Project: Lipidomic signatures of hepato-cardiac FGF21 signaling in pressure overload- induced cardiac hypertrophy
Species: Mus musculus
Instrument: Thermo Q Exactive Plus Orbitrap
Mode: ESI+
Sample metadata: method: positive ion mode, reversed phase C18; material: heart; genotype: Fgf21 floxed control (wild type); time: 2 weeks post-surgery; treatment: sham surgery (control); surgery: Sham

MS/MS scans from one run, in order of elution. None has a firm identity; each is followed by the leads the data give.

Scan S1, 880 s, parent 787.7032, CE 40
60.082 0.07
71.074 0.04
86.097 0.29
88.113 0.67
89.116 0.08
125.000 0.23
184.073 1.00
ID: Low-mass fragments fit 88.113 C5H14N+, 86.097 C5H12N+, 60.082 C3H10N+. The spectrum may be mixed.

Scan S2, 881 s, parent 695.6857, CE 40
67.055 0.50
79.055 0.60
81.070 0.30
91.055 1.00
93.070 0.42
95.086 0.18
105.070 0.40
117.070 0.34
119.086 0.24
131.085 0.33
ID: Low-mass fragments fit 131.085 C10H11+, 119.086 C9H11+, 117.070 C9H9+, 105.070 C8H9+, 95.086 C7H11+, 93.070 C7H9+, 91.055 C7H7+, 81.070 C6H9+, 79.055 C6H7+, 67.055 C5H7+. Often a marker: 91.055 (benzyl or tropylium); isomers are possible. The spectrum may be mixed.

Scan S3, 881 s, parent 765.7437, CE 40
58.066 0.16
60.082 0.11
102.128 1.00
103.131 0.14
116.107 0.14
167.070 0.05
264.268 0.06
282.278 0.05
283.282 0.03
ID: Low-mass fragments fit 102.128 C6H16N+, 60.082 C3H10N+, 58.066 C3H8N+. The spectrum may be mixed.

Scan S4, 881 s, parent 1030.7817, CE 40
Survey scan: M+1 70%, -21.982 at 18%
79.055 0.11 <C6H7+>
81.070 0.12 <C6H9+>
91.055 0.16 <C7H7+>
93.070 0.08 <C7H9+>
95.086 0.12 <C7H11+>
105.070 0.06 <C8H9+>
282.278 0.32 <C18H36NO+>
577.519 0.17 <C37H69O4+>
623.502 0.14
651.534 1.00
ID: [M+H]+ of C61H108NO9P; a weak lead is CCC=CCC=CCC=CCC=CCC=CCC=CCCCCCCCCCCCCCCCCC(=O)OCC(COP(=O)(O)OCCNC(=O)CCCCCCCCCCCCCCC)OC(=O)CCC or something close to it.

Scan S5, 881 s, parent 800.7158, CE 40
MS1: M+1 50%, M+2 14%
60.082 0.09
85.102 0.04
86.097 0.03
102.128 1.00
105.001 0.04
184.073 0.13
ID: Low-mass fragments fit 102.128 C6H16N+, 60.082 C3H10N+.

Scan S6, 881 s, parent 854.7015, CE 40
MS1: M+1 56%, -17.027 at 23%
60.082 1.00 <C3H10N+>
88.113 0.04 <C5H14N+>
ID: Best ion formula, uncertain: C50H97NO7P+. This ion alone may not settle the call.

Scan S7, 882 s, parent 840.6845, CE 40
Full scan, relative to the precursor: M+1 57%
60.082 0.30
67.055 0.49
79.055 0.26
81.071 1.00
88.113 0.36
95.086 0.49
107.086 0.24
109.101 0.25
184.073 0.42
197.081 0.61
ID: Low-mass fragments fit 109.101 C8H13+, 107.086 C8H11+, 95.086 C7H11+, 88.113 C5H14N+, 81.071 C6H9+, 79.055 C6H7+, 67.055 C5H7+, 60.082 C3H10N+.

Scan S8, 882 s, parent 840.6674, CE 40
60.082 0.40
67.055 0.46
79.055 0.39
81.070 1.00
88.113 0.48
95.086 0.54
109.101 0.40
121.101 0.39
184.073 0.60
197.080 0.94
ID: Low-mass fragments fit 121.101 C9H13+, 109.101 C8H13+, 95.086 C7H11+, 88.113 C5H14N+, 81.070 C6H9+, 79.055 C6H7+, 67.055 C5H7+, 60.082 C3H10N+. The spectrum may be mixed.
